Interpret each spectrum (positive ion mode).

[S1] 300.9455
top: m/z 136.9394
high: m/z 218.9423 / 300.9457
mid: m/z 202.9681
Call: Likely inorganic or metal-containing ion. It comes off at 0.4 min.

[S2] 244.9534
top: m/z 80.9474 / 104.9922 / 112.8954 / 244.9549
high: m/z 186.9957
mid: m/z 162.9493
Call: Likely inorganic or metal-containing ion. It comes off at 0.4 min.

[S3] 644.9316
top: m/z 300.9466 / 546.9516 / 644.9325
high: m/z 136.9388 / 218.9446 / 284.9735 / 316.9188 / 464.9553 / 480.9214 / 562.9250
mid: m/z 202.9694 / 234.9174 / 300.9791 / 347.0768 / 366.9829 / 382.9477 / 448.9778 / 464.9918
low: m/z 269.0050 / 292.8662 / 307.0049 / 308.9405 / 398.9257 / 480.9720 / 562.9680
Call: Likely inorganic or metal-containing ion. It comes off at 0.4 min.

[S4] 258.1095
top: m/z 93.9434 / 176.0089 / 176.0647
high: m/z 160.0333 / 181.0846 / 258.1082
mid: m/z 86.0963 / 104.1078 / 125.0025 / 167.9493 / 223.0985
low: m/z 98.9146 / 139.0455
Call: The ion is C8H21NO6P+. Much of the strong signal is not assigned to this ion. It comes off at 0.4 min.

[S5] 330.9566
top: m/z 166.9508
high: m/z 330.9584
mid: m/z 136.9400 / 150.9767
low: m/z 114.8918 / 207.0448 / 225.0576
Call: Likely inorganic or metal-containing ion. It comes off at 0.4 min.

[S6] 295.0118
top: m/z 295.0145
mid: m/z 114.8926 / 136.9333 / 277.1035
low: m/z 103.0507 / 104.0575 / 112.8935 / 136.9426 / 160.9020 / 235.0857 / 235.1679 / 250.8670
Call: Likely inorganic or metal-containing ion. It comes off at 0.4 min.

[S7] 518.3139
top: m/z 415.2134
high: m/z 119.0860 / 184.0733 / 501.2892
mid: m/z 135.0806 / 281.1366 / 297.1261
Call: Precursor loses NH3 to 501.2892. By mass alone: 135.0806 C9H11O+, 119.0860 C9H11+. No confident formula. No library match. It comes off at 0.8 min.

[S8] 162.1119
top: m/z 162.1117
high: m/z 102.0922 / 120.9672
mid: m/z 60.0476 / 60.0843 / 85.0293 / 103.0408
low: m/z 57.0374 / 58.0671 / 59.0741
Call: The ion is C7H16NO3+. It comes off at 0.4 min.

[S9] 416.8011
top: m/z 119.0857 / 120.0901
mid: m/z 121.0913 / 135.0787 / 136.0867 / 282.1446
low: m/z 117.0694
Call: By mass alone: 136.0867 C7H10N3+, 119.0857 C9H11+. No confident formula. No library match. It comes off at 0.6 min.

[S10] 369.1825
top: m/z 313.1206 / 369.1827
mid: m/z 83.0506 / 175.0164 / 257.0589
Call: Tentative composition C21H25N2O4+. This scan alone may not settle the call. It comes off at 0.8 min.

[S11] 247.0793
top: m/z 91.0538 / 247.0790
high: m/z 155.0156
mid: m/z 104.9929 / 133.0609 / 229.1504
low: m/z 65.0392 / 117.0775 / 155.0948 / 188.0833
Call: Tentative composition C14H15O2S+. Likely class: Benzene and substituted derivatives. It comes off at 0.6 min.
Fragment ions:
- 65.0392 = C5H5+ (C9H10O2S lost)
- 91.0538 = C7H7+ (C7H8O2S lost)
- 155.0156 = C7H7O2S+ (C7H8 lost)
- 247.0790 = C14H15O2S+ precursor
Possible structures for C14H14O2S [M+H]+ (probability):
- 1-methyl-4-(4-methylphenyl)sulfonylbenzene, Cc1ccc(S(=O)(=O)c2ccc(C)cc2)cc1: 38%
- something else: 62%

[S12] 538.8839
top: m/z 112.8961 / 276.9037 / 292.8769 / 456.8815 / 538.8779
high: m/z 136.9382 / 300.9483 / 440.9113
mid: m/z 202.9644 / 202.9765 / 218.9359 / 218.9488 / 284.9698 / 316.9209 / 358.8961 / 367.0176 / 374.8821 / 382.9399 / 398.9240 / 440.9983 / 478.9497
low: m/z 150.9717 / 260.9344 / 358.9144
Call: Likely inorganic or metal-containing ion. It comes off at 0.4 min.

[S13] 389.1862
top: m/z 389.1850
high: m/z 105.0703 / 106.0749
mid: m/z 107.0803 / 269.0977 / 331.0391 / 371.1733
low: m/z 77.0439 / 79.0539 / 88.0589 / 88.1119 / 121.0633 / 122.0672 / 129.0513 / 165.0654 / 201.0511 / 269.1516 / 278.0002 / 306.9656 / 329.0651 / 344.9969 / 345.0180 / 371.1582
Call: Tentative composition C22H27O6+. What was isolated is the M+2 isotope of that ion. It comes off at 0.5 min.

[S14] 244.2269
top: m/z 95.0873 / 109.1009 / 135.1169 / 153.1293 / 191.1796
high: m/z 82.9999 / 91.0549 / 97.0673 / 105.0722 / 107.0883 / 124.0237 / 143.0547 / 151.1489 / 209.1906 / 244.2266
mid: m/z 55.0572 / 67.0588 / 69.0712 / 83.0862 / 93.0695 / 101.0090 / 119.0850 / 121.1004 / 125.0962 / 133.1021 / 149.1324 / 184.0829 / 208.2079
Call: Precursor loses H2O + NH3 to 209.1906. By mass alone: 83.0862 C6H11+. No confident formula. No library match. It comes off at 0.9 min.

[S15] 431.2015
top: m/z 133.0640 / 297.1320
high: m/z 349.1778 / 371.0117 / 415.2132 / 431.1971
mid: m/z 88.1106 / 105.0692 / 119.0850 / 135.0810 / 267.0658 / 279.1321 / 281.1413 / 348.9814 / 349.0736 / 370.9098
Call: By mass alone: 135.0810 C9H11O+, 119.0850 C9H11+, 105.0692 C8H9+. Tentative formulas, best first: C19H31N2O9+ (57% of fragment height). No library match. It comes off at 0.5 min.

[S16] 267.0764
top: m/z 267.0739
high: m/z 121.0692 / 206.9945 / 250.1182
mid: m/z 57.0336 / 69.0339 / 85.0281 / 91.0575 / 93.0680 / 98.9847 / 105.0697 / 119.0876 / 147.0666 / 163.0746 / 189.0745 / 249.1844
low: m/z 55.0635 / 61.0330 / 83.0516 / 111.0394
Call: By mass alone: 105.0697 C8H9+, 85.0281 C4H5O2+, 69.0339 C4H5O+, 57.0336 C3H5O+. No confident formula. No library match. It comes off at 0.5 min.

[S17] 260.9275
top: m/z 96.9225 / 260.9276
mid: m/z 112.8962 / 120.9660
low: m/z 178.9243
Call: Likely inorganic or metal-containing ion. It comes off at 0.4 min.

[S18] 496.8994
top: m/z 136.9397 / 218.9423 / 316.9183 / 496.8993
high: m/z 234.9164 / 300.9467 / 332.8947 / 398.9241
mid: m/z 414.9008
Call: Likely inorganic or metal-containing ion. It comes off at 0.4 min.

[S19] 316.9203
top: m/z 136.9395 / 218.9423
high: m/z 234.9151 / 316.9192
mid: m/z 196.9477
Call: Probably not a sample metabolite as such: salt cluster ion, C4H9O8PNaK2+. It comes off at 0.4 min.

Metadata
Species named by the depositors: Homo sapiens
Study: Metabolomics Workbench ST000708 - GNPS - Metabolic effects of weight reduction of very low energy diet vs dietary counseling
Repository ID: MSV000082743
